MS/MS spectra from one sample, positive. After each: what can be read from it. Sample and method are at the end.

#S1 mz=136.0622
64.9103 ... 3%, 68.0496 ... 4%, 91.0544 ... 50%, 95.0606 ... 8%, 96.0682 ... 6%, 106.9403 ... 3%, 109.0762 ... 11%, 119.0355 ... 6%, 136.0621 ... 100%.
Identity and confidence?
The ion is C5H6N5+. It comes off at 593 s.

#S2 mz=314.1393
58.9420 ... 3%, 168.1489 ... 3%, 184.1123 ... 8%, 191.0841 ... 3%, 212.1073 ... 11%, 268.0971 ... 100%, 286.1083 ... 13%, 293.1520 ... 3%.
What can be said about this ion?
Tentatively Coumarin 314, CCOC(=O)c1cc2cc3c4c(c2oc1=O)CCCN4CCC3 (C18H19NO4, [M+H]+). Class: Coumarins and derivatives. Estimated probability 0.52. It comes off at 596 s.
Chance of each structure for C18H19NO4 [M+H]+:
  0.52 Coumarin 314, CCOC(=O)c1cc2cc3c4c(c2oc1=O)CCCN4CCC3
  0.48 something else
Peak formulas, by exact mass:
  184.1123 C13H14N+ loss of C5H6O4
  212.1073 C14H14NO+ loss of C4H6O3
  268.0971 C16H14NO3+ loss of C2H6O
  286.1083 C16H16NO4+ loss of C2H4

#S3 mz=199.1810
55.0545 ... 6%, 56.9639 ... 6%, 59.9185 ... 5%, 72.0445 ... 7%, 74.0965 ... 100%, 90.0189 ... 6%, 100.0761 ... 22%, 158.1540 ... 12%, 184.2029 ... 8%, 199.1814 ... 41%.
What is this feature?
C11H23N2O+; most likely C11H22N2O as [M+H]+. No structure assigned. Estimated probability 0.81. It comes off at 598 s.
Chance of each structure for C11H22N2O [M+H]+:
  0.36 3-cyclohexyl-1,1-diethylurea, CCN(CC)C(=O)NC1CCCCC1
  0.64 something else
Peak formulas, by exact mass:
  55.0545 C4H7+ loss of C7H16N2O
  72.0445 C3H6NO+ loss of C8H17N
  74.0965 C4H12N+ loss of C7H11NO
  100.0761 C5H10NO+ loss of C6H13N
  158.1540 C9H20NO+ loss of C2H3N
  199.1814 C11H23N2O+ (precursor)

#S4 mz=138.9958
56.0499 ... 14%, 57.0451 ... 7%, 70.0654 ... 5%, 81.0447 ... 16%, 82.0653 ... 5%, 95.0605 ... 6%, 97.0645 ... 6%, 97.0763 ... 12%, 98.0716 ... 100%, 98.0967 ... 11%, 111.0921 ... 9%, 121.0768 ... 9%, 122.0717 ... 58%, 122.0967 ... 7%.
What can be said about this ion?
Likely inorganic or metal-containing ion. This scan alone may not settle the call. Estimated probability 0.74. It comes off at 599 s.

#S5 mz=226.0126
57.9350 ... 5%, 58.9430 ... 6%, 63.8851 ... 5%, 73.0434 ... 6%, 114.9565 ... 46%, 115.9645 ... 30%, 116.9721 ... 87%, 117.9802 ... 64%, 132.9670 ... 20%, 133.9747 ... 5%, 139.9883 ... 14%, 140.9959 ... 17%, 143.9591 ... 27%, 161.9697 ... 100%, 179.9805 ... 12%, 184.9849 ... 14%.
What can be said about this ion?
Likely inorganic or metal-containing ion. Estimated probability 0.80. It comes off at 599 s.

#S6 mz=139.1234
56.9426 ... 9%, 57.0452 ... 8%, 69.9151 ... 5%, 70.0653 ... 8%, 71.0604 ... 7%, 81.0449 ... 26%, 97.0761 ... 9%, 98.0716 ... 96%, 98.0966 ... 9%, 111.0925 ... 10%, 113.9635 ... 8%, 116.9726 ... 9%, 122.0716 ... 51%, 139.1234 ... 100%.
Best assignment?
C8H15N2+; most likely C8H14N2 as [M+H]+. No structure assigned. It comes off at 600 s.

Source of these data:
Organism: Mus musculus
Acquired on: Q Exactive
Study: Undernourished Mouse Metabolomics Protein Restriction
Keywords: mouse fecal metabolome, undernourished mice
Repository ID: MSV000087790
